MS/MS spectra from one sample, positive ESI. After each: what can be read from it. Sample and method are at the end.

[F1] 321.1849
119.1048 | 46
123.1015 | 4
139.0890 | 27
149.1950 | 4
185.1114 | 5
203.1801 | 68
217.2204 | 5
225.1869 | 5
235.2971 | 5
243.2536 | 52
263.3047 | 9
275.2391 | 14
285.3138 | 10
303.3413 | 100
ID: The ion is C22H25O2+. A better scan would help confirm this. Much of the strong signal is not assigned to this ion. Retention 860 s.

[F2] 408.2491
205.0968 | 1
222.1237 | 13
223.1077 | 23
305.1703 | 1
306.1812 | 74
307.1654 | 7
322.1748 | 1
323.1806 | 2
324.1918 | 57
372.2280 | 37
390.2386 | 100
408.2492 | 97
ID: Best ion formula, uncertain: C21H34N3O5+. Retention 868 s.
Peaks: m/z 222.1237 C11H16N3O2+; m/z 223.1077 C11H15N2O3+; m/z 306.1812 C16H24N3O3+; m/z 307.1654 C16H23N2O4+; m/z 324.1918 C16H26N3O4+ (loss of C5H8O); m/z 372.2280 C21H30N3O3+ (loss of 2 H2O); m/z 390.2386 C21H32N3O4+ (loss of H2O); m/z 408.2492 C21H34N3O5+ (precursor)

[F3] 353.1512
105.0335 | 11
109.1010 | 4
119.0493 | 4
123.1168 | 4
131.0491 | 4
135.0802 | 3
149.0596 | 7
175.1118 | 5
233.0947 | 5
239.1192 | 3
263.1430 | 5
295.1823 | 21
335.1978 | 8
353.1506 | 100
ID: Fragments with one fitting formula: 123.1168 C9H15+, 109.1010 C8H13+. Retention 856 s.

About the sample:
Source: Homo sapiens
MS platform: LTQ Orbitrap Velos
Preparation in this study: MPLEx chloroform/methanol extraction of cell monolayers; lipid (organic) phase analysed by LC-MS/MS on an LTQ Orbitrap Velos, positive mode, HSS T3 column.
Time: 48 h
Material: primary human airway epithelial cells
Treatment: mock infection
Method: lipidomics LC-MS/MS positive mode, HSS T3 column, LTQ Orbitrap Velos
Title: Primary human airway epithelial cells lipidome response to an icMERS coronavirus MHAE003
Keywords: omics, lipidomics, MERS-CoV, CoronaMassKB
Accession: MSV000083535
